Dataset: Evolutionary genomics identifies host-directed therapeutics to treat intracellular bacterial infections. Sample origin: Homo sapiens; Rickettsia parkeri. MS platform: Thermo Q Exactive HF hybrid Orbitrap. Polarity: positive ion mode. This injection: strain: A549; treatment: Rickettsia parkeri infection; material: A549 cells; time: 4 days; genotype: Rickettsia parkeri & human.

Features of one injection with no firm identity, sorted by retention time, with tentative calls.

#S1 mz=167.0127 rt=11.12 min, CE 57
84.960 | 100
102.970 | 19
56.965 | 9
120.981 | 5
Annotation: Reads as calcium adduct ion (CaC5H7N2O2+). Estimated probability 0.75.

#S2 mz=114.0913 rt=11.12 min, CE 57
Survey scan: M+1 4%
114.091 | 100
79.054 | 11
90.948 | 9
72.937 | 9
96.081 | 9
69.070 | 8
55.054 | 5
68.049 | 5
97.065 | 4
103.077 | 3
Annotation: [M+H]+ of C6H11NO; best candidate, uncertain: Caprolactam, OC1=NCCCCC1. Estimated probability 0.65.
Peak formulas, by exact mass: 55.054 C4H7+ (loss of C2H5NO); 68.049 C4H6N+ (loss of C2H6O); 69.070 C5H9+ (loss of CH3NO); 79.054 C6H7+ (loss of H2O + NH3); 96.081 C6H10N+ (loss of H2O); 97.065 C6H9O+ (loss of NH3); 114.091 C6H12NO+ (precursor)
Chance of each structure: Caprolactam, OC1=NCCCCC1 as [M+H]+: 0.65; Aminocaproic acid, NCCCCCC(=O)O as [M+H-H2O]+: 0.04; none of these: 0.31

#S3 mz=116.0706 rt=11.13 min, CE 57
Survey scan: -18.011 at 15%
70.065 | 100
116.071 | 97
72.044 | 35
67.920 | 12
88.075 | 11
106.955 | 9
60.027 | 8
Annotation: C5H10NO2+; most likely C5H9NO2 as [M+H]+. No structure assigned. Estimated probability 0.72.
Peak formulas, by exact mass: 70.065 C4H8N+ (loss of CH2O2); 72.044 C3H6NO+ (loss of C2H4O); 88.075 C4H10NO+ (loss of CO); 116.071 C5H10NO2+ (precursor)

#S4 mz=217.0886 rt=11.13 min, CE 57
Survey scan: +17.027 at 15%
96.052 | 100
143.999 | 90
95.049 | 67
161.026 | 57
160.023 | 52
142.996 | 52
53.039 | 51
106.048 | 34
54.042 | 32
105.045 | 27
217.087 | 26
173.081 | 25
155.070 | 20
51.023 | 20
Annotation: Reads as magnesium adduct ion (MgC4H16N3O4Na+). Estimated probability 0.55.

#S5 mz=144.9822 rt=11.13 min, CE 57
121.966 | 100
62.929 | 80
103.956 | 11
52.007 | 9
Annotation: Likely inorganic or metal-containing ion. Estimated probability 0.80.

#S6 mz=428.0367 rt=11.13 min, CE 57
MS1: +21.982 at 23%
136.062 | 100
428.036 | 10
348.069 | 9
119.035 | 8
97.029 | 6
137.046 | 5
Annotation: [M+H]+ of C10H15N5O10P2; best candidate, uncertain: Adenosine 5'-diphosphate, Nc1ncnc2c1ncn2C1OC(COP(=O)(O)OP(=O)(O)O)C(O)C1O. Estimated probability 0.69.
Peak formulas, by exact mass: 97.029 C5H5O2+; 119.035 C5H3N4+; 136.062 C5H6N5+; 137.046 C5H5N4O+; 428.036 C10H16N5O10P2+ (precursor)
Chance of each structure for C10H15N5O10P2 [M+H]+: Adenosine 5'-diphosphate, Nc1ncnc2c1ncn2C1OC(COP(=O)(O)OP(=O)(O)O)C(O)C1O: 0.69; Adenosine 3',5'-diphosphate, Nc1ncnc2c1ncn2C1OC(COP(=O)(O)O)C(OP(=O)(O)O)C1O: 0.05; none of these: 0.26

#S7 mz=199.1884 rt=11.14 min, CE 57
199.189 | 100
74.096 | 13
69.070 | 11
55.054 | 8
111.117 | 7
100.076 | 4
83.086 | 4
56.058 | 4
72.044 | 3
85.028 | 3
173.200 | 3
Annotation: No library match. No confident formula. By mass alone: 74.096 C4H12N+.

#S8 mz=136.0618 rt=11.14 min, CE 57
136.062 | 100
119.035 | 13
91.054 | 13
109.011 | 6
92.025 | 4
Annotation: The ion is C5H6N5+. May be an in-source fragment.

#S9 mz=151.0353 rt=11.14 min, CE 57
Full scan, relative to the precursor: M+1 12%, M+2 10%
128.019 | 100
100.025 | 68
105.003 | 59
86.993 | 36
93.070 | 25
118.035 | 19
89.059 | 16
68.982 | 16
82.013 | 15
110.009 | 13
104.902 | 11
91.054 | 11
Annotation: Reads as magnesium adduct ion (MgC5H7N2O2+). Estimated probability 0.79.

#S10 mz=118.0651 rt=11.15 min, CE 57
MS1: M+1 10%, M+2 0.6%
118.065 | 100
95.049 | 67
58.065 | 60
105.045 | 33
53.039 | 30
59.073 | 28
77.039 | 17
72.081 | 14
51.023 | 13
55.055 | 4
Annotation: The ion is C8H8N+.

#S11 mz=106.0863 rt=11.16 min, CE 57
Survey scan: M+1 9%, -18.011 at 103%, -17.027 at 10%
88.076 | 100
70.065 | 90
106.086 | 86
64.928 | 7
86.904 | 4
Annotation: Likely Diethanolamine, OCCNCCO or a close isomer (C4H11NO2, [M+H]+). Class: Organonitrogen compounds. Estimated probability 0.77.
Peak formulas, by exact mass: 70.065 C4H8N+ (loss of 2 H2O); 88.076 C4H10NO+ (loss of H2O); 106.086 C4H12NO2+ (precursor)
Chance of each structure for C4H11NO2 [M+H]+: Diethanolamine, OCCNCCO: 0.42; none of these: 0.58

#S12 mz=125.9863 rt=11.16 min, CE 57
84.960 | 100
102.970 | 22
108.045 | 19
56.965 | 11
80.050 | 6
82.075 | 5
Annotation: Reads as calcium adduct ion (CaC3H4NO2+). Estimated probability 0.65.

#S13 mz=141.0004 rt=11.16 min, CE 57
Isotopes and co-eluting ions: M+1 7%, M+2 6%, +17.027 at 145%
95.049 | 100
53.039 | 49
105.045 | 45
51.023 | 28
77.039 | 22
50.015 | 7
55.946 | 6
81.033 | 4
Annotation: The ion is C6H5O2S+. May be an in-source fragment. Much of the strong signal is not assigned to this ion.

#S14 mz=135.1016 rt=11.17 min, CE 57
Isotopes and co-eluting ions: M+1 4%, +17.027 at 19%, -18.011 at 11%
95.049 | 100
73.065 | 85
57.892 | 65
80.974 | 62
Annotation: C6H15O3+; most likely C6H14O3 as [M+H]+. No structure assigned.

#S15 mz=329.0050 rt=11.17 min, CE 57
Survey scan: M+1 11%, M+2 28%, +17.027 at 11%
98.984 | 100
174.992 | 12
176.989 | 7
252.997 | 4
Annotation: Best ion formula, uncertain: C9H19Cl3O4P+. What was isolated is the M+2 isotope of that ion. Estimated probability 0.78.

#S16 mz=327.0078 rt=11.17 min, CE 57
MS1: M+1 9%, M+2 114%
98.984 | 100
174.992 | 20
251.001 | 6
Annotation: Best ion formula, uncertain: C9H19Cl3O4P+. Estimated probability 0.80.
Chance of each structure for C9H18Cl3O4P [M+H]+: Tris(2-chloropropyl) phosphate, CC(Cl)COP(=O)(OCC(C)Cl)OCC(C)Cl: 0.39; Tris(1-chloro-2-propyl)phosphate, CC(CCl)OP(=O)(OC(C)CCl)OC(C)CCl: 0.17; bis(1-chloropropan-2-yl) 2-chloropropyl phosphate, CC(Cl)COP(=O)(OC(C)CCl)OC(C)CCl: 0.06; 1-chloropropan-2-yl bis(2-chloropropyl) phosphate, CC(Cl)COP(=O)(OCC(C)Cl)OC(C)CCl: 0.04; Tris(3-chloropropyl) phosphate, O=P(OCCCCl)(OCCCCl)OCCCCl: 0.04; none of these: 0.30

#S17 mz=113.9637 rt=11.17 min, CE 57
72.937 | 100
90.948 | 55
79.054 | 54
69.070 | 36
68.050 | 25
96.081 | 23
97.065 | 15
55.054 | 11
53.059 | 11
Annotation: Reads as iron adduct ion (FeC2H4NO+). Estimated probability 0.97. The spectrum may be mixed.

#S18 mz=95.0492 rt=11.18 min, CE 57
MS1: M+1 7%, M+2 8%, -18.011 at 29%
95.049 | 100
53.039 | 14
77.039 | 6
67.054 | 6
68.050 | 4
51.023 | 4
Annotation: [M+H]+ of C6H6O; best candidate, uncertain: Phenol, Oc1ccccc1. Estimated probability 0.65.
Peak formulas, by exact mass: 51.023 C4H3+ (loss of C2H4O); 53.039 C4H5+ (loss of C2H2O); 67.054 C5H7+ (loss of CO); 77.039 C6H5+ (loss of H2O); 95.049 C6H7O+ (precursor)
Chance of each structure for C6H6O [M+H]+: Phenol, Oc1ccccc1: 0.65; bicyclo[2.2.0]hex-5-en-2-one, O=C1CC2C=CC12: 0.05; tricyclo[3.1.0.02,6]hexan-3-one, O=C1CC2C3C1C23: 0.04; none of these: 0.26

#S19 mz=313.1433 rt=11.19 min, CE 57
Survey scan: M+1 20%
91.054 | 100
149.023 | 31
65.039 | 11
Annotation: Likely Benzyl butyl phthalate, CCCCOC(=O)c1ccccc1C(=O)OCc1ccccc1 or a close isomer (C19H20O4, [M+H]+). Estimated probability 0.85.
Peak formulas, by exact mass: 65.039 C5H5+; 91.054 C7H7+; 149.023 C8H5O3+ (loss of C11H16O)
Chance of each structure for C19H20O4 [M+H]+: Benzyl butyl phthalate, CCCCOC(=O)c1ccccc1C(=O)OCc1ccccc1: 0.85; none of these: 0.15

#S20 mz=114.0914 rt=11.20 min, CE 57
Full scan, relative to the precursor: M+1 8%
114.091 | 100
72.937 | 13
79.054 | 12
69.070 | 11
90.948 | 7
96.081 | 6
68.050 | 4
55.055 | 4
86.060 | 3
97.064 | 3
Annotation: C6H12NO+; most likely C6H11NO as [M+H]+. No structure assigned. Estimated probability 0.70.
Peak formulas, by exact mass: 55.055 C4H7+ (loss of C2H5NO); 68.050 C4H6N+ (loss of C2H6O); 69.070 C5H9+ (loss of CH3NO); 79.054 C6H7+ (loss of H2O + NH3); 86.060 C4H8NO+ (loss of C2H4); 96.081 C6H10N+ (loss of H2O); 97.064 C6H9O+ (loss of NH3); 114.091 C6H12NO+ (precursor)
Chance of each structure: Caprolactam, OC1=NCCCCC1 as [M+H]+: 0.34; Leucine, CC(C)CC(N)C(=O)O as [M+H-H2O]+: 0.05; Aminocaproic acid, NCCCCCC(=O)O as [M+H-H2O]+: 0.04; none of these: 0.57

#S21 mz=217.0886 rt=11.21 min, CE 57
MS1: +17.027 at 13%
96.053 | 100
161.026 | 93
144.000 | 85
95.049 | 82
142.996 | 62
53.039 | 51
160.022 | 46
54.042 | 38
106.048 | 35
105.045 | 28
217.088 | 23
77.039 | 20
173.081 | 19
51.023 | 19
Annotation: Reads as magnesium adduct ion (MgC4H16N3O4Na+). Estimated probability 0.55.

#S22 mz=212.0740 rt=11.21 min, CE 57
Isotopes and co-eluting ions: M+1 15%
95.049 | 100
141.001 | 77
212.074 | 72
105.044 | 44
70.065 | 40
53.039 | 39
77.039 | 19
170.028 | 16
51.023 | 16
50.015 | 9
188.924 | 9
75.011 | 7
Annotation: Likely 1-(benzenesulfonyl)pyrrolidine, O=S(=O)(c1ccccc1)N1CCCC1 (C10H13NO2S, [M+H]+). Estimated probability 0.77.
Peak formulas, by exact mass: 51.023 C4H3+ (loss of C6H11NO2S); 53.039 C4H5+ (loss of C6H9NO2S); 70.065 C4H8N+ pyrrolinium (proline/pyrrolidine immonium); 77.039 C6H5+ phenyl; 95.049 C6H7O+ (loss of C4H7NOS); 141.001 C6H5O2S+ (piece *S(=O)(=O)c1ccccc1); 170.028 C7H8NO2S+ (loss of C3H6); 212.074 C10H14NO2S+ (precursor)
Chance of each structure for C10H13NO2S [M+H]+: 1-(benzenesulfonyl)pyrrolidine, O=S(=O)(c1ccccc1)N1CCCC1: 0.77; none of these: 0.23

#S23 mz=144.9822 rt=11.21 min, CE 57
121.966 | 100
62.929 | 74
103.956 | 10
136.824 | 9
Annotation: Likely inorganic or metal-containing ion. Estimated probability 0.80.

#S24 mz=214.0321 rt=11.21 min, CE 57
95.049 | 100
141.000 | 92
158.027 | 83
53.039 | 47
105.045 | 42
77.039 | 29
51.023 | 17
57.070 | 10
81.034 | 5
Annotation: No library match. No confident formula. The spectrum may be mixed.

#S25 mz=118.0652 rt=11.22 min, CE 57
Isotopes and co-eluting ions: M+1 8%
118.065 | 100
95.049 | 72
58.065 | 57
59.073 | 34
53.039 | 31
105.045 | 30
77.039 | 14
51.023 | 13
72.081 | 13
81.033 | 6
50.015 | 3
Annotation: The ion is C8H8N+.

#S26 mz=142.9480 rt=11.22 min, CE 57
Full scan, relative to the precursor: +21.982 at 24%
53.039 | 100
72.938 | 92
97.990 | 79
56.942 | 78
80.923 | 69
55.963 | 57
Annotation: Likely inorganic or metal-containing ion. Estimated probability 0.65.

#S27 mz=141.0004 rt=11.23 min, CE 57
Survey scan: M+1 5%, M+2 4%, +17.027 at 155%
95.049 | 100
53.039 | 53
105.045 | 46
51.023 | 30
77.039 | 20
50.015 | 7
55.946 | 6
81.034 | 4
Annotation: The ion is C6H5O2S+. May be an in-source fragment. Much of the strong signal is not assigned to this ion.

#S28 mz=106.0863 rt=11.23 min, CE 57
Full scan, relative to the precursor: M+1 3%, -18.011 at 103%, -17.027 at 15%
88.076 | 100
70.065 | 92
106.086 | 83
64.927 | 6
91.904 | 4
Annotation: Likely Diethanolamine, OCCNCCO (C4H11NO2, [M+H]+). Estimated probability 0.87.
Peak formulas, by exact mass: 70.065 C4H8N+ (loss of 2 H2O); 88.076 C4H10NO+ (loss of H2O); 106.086 C4H12NO2+ (precursor)
Chance of each structure for C4H11NO2 [M+H]+: Diethanolamine, OCCNCCO: 0.87; none of these: 0.13

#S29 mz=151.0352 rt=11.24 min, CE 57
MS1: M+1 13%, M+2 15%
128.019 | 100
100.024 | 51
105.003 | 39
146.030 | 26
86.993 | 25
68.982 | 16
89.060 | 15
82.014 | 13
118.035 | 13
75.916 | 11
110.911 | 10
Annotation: Reads as magnesium adduct ion (MgC5H7N2O2+). Estimated probability 0.79.
